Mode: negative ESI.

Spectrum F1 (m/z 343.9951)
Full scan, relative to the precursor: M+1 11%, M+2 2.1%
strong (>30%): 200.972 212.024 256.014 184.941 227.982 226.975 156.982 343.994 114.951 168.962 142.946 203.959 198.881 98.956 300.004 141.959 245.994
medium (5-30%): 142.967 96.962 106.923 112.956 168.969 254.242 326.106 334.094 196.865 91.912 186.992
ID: Reads as inorganic or metal-containing ion. (p = 0.80). Observed at 4.2 min. Energy setting: 35.

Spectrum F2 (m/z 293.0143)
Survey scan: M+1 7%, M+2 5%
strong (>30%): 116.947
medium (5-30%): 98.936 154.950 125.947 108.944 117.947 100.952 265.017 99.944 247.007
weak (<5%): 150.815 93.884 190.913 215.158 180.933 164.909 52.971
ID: Reads as inorganic or metal-containing ion. (p = 0.80). Observed at 4.2 min. Energy setting: 35.

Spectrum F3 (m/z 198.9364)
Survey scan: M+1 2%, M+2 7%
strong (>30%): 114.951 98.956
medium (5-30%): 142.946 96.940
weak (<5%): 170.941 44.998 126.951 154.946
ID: Reads as inorganic or metal-containing ion. (p = 0.80). Observed at 4.2 min. Energy setting: 35.

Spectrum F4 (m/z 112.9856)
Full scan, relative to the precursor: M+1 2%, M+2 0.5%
strong (>30%): 68.995 [CF3- (loss of CO2)] 44.998
ID: Likely Trifluoroacetic acid, O=C(O)C(F)(F)F (C2HF3O2, [M-H]-). Likely class: Carboxylic acids and derivatives. (p = 0.81). Observed at 4.2 min. Energy setting: 35.
Possible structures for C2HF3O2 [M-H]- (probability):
Trifluoroacetic acid, O=C(O)C(F)(F)F: 81%
not listed: 19%

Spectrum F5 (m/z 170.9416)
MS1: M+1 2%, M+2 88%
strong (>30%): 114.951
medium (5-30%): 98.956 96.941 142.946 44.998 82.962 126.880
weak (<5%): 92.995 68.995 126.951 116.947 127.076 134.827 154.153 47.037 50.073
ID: Reads as inorganic or metal-containing ion. (p = 0.80). Observed at 4.2 min. Energy setting: 35.

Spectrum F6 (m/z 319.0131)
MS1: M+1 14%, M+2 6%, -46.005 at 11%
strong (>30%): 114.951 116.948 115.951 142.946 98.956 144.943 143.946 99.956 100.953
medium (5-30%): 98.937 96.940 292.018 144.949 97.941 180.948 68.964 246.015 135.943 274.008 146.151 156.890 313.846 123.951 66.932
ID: Reads as inorganic or metal-containing ion. (p = 0.80). Observed at 4.2 min. Energy setting: 35.

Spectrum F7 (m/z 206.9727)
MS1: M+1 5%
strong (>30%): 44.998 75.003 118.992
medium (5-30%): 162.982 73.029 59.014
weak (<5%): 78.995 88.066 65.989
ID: Precursor loses CO2 to 162.982. Observed at 4.2 min. Energy setting: 35.

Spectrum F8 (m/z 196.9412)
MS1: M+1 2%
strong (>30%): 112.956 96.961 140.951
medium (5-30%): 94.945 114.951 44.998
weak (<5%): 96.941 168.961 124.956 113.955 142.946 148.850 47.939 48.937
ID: Reads as inorganic or metal-containing ion. (p = 0.80). Observed at 4.2 min. Energy setting: 35.

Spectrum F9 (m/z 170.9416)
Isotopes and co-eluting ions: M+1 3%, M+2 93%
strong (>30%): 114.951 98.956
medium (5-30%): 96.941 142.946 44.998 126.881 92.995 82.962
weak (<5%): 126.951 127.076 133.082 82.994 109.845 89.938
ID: Reads as inorganic or metal-containing ion. (p = 0.80). Observed at 4.2 min. Energy setting: 35.

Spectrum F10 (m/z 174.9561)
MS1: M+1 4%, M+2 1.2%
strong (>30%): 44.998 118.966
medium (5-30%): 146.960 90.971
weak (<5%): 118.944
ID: Reads as inorganic or metal-containing ion. (p = 0.80). Observed at 4.2 min. Energy setting: 35.

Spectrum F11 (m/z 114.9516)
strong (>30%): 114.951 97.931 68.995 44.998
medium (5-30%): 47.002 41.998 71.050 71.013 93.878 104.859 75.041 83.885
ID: Unassigned. The spectrum may be mixed. Observed at 4.2 min. Energy setting: 35.

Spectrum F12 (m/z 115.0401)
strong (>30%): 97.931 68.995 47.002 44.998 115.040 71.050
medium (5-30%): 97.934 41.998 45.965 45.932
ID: C5H7O3-; most likely C5H8O3 as [M-H]-. No structure assigned. The spectrum may be mixed. Observed at 4.2 min. Energy setting: 35.

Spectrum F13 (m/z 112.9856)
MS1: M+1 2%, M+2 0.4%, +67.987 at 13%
strong (>30%): 68.995 [CF3- (loss of CO2)] 44.998
ID: Likely Trifluoroacetic acid, O=C(O)C(F)(F)F (C2HF3O2, [M-H]-). Likely class: Carboxylic acids and derivatives. (p = 0.81). Observed at 4.2 min. Energy setting: 35.
Possible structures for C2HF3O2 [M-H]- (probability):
Trifluoroacetic acid, O=C(O)C(F)(F)F: 81%
not listed: 19%

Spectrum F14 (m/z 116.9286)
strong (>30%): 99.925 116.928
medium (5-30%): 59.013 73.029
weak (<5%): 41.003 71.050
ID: Not annotated. Observed at 4.2 min. Energy setting: 35.

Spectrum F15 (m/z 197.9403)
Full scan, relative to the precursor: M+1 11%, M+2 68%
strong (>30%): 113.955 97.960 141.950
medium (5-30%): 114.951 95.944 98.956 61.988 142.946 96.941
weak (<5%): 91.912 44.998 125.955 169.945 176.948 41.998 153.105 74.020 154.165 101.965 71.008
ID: Reads as inorganic or metal-containing ion. (p = 0.80). Observed at 4.2 min. Energy setting: 35.

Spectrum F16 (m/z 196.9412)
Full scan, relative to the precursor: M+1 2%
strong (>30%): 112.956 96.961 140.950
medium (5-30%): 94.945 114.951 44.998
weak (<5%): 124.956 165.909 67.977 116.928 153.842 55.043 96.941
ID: Reads as inorganic or metal-containing ion. (p = 0.80). Observed at 4.2 min. Energy setting: 35.

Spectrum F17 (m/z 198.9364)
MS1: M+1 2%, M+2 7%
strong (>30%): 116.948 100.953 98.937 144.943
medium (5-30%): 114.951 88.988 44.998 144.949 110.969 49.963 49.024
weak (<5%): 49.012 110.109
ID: Reads as inorganic or metal-containing ion. (p = 0.80). Observed at 4.2 min. Energy setting: 35.

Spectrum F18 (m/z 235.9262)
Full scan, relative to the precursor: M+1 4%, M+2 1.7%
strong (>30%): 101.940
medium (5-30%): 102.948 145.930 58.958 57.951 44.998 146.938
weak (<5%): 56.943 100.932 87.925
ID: Reads as inorganic or metal-containing ion. (p = 0.80). Observed at 4.2 min. Energy setting: 35.

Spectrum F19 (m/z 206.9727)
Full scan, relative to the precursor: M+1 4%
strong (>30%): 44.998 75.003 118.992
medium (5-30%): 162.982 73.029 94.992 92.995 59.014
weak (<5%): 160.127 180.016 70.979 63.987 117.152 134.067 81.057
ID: Precursor loses CO2 to 162.982. Observed at 4.2 min. Energy setting: 35.

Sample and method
Sample origin: Homo sapiens
MS platform: Thermo Orbitrap Fusion Lumos Tribrid
Clinical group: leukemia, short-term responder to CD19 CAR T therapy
Time: day 28 after CAR T infusion
Treatment: CD19 CAR T cell therapy
Material: bone marrow serum
Method: reversed-phase negative
This injection: sample source: Bone marrow serum
Title: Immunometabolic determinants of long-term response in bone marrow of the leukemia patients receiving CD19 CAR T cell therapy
